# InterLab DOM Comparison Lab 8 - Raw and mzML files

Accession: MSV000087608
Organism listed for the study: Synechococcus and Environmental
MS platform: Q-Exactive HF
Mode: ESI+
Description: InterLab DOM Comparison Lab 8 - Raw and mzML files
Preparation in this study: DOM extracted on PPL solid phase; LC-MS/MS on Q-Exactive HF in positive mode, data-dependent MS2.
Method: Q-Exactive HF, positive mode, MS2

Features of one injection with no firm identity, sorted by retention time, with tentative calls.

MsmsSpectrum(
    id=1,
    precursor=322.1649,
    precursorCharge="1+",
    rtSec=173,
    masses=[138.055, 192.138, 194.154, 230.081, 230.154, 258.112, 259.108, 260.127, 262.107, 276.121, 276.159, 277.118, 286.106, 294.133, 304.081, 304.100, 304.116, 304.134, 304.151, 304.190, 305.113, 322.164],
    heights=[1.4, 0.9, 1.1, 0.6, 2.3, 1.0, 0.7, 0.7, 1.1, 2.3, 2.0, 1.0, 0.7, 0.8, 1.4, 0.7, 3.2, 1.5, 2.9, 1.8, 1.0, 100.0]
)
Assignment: By mass alone: 138.055 C7H8NO2+. No formula scored well. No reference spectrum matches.

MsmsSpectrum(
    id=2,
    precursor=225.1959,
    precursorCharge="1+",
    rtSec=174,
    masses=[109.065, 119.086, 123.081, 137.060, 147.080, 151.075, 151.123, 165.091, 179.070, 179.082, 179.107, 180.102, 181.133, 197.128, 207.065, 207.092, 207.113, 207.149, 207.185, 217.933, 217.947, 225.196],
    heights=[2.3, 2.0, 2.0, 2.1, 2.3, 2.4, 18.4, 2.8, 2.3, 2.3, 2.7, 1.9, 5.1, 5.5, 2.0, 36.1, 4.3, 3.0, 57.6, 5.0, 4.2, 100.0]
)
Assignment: Neutral losses: H2O to 207.185. Ion formula probably C13H25N2O+. The call may need more than this one scan. (p = 0.80)

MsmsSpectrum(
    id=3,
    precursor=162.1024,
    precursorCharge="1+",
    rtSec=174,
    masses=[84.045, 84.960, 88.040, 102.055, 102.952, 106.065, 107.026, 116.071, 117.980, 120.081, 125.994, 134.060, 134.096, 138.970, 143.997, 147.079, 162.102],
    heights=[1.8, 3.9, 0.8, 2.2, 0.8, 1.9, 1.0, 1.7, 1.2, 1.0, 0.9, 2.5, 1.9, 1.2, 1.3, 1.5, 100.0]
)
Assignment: By mass alone: 134.096 C9H12N+, 120.081 C8H10N+, 106.065 C7H8N+. No formula scored well. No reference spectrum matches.

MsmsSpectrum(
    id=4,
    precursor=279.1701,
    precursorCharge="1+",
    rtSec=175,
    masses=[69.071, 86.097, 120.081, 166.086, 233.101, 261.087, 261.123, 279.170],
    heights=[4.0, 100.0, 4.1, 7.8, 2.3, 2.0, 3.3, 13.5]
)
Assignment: [M+H]+ of C15H22N2O3; a weak lead is H-Leu-Phe-OH, CC(C)CC(N)C(=O)NC(Cc1ccccc1)C(=O)O or something close to it. (p = 0.58).
Chance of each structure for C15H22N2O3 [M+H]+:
  H-Leu-Phe-OH, CC(C)CC(N)C(=O)NC(Cc1ccccc1)C(=O)O (0.26)
  H-Ile-Phe, CCC(C)C(N)C(=O)NC(Cc1ccccc1)C(=O)O (0.07)
  none of these (0.67)

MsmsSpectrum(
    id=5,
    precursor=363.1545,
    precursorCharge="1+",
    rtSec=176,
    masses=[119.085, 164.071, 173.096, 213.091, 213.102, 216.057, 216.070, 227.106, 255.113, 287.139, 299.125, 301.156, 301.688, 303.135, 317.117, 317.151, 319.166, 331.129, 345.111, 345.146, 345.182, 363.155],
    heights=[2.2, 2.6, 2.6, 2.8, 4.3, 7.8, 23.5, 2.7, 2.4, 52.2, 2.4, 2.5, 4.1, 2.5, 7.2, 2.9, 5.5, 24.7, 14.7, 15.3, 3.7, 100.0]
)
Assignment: Neutral losses: CH4O to 331.129, CO2 to 319.166. C18H23N2O6+; most likely C18H22N2O6 as [M+H]+. No structure assigned. A better scan would help confirm this. (p = 0.84)

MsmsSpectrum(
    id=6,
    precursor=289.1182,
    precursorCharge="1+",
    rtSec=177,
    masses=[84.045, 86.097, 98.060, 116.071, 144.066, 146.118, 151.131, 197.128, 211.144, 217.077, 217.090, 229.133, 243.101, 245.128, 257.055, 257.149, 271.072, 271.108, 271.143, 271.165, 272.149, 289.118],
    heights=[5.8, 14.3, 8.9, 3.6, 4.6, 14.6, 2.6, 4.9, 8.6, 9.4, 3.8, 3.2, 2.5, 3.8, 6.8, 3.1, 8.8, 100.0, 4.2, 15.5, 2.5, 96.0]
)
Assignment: Neutral losses: H2O to 271.108. Ion formula probably C15H17N2O4+. (p = 0.65)

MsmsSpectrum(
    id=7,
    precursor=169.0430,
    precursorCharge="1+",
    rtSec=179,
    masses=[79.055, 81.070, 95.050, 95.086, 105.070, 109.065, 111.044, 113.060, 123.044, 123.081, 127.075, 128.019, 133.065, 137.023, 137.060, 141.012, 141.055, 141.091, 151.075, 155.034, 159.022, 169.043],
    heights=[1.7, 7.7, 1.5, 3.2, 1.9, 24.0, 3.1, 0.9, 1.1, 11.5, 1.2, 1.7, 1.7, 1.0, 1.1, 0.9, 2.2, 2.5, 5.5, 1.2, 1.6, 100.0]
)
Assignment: By mass alone: 109.065 C7H9O+, 105.070 C8H9+, 95.050 C6H7O+. No formula scored well. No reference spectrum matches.

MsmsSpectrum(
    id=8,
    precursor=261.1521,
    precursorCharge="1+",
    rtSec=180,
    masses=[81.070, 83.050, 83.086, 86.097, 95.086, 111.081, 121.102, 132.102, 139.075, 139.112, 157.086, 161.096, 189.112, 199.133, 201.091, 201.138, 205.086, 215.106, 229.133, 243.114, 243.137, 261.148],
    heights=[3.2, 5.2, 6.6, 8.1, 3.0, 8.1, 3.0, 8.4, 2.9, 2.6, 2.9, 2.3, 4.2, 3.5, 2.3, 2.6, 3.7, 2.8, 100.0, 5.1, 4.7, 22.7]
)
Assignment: Ion formula probably C12H22NO5+. What was isolated is the M+1 isotope of that ion.

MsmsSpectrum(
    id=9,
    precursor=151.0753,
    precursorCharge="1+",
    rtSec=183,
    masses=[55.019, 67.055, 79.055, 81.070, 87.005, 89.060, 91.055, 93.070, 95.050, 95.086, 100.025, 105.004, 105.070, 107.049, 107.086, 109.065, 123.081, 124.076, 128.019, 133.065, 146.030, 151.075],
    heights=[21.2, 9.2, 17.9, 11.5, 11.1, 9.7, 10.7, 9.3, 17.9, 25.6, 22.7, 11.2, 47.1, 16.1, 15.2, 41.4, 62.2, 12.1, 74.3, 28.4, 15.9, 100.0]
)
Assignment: Neutral losses: H2O to 133.065, CO to 123.081, C2H2O to 109.065, CH2O2 to 105.070. Ion formula C9H11O2+; adduct and structure open. (p = 1.00)

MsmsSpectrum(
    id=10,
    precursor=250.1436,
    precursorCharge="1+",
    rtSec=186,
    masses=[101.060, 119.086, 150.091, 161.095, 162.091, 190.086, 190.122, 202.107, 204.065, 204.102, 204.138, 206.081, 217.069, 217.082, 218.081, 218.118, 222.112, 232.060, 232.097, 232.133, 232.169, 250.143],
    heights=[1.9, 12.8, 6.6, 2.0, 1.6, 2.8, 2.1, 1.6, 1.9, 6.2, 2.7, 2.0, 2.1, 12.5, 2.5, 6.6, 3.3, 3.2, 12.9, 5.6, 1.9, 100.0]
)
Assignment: Neutral losses: H2O to 232.133, C2H4 to 222.112, CH4O to 218.118, C2H6O to 204.102. Ion formula C14H20NO3+; adduct and structure open. (p = 1.00)

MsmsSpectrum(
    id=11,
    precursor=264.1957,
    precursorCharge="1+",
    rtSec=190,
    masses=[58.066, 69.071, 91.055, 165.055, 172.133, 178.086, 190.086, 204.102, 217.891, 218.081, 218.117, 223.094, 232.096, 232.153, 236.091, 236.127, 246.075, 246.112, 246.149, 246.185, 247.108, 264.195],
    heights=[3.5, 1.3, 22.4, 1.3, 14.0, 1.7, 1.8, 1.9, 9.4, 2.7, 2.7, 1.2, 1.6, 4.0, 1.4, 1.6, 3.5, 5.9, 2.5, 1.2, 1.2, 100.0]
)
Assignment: C16H26NO2+; most likely C16H26NO2 as [M]+. No structure assigned. (p = 0.70).
Chance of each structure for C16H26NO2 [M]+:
  COC(=O)CCCCC[N+](C)(C)Cc1ccccc1 (in silico) (0.07)
  C[N+](C)(CCCCCCC(=O)O)Cc1ccccc1 (in silico) (0.04)
  none of these (0.89)

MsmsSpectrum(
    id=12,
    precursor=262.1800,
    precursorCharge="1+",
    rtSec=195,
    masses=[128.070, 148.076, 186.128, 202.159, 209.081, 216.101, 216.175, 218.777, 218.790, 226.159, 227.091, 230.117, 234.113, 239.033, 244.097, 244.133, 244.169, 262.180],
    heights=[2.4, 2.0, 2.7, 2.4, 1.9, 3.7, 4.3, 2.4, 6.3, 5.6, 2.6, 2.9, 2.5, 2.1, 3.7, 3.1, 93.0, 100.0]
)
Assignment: Neutral losses: H2O to 244.169. C16H24NO2+; most likely C16H23NO2 as [M+H]+. No structure assigned. (p = 0.86)

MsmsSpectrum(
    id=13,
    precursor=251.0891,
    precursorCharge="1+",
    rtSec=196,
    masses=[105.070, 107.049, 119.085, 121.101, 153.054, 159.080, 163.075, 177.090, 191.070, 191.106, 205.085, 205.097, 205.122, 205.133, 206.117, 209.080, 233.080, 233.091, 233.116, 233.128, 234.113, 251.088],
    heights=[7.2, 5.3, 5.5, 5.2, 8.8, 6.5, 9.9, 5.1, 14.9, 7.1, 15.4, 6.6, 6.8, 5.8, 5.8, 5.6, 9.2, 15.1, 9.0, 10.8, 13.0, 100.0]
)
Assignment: Neutral losses: H2O to 233.080, C2H2O to 209.080, CH2O2 to 205.085, C2H4O2 to 191.070. Ion formula probably C11H16NaO5+. Another ion of the same compound would help confirm this.

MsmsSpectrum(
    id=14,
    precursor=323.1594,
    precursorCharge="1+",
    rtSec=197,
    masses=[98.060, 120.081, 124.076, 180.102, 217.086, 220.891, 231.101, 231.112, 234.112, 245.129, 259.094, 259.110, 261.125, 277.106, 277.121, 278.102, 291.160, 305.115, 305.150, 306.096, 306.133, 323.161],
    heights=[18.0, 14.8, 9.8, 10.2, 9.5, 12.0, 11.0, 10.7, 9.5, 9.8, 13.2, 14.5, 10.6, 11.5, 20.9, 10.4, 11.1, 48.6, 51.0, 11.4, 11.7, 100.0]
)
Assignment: Neutral losses: NH3 to 306.133, H2O to 305.150, C2H7N to 278.102, C8H13NO5 to 120.081. C16H23N2O5+; most likely C16H22N2O5 as [M+H]+. No structure assigned. A better scan would help confirm this. (p = 0.77).
Chance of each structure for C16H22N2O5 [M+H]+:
  COC(=O)C(N)CCC(=O)NC(Cc1ccccc1)C(=O)OC (in silico) (0.14)
  none of these (0.86)

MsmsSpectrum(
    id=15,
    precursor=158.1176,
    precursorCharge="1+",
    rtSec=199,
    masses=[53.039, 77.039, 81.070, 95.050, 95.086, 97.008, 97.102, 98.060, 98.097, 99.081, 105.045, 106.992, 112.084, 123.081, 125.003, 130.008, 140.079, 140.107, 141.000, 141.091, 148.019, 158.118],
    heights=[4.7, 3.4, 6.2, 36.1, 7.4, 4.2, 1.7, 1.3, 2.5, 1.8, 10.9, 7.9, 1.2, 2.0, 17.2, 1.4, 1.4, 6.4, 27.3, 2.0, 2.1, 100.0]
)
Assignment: Neutral losses: H2O to 140.107. C8H16NO2+; most likely C8H15NO2 as [M+H]+. No structure assigned.
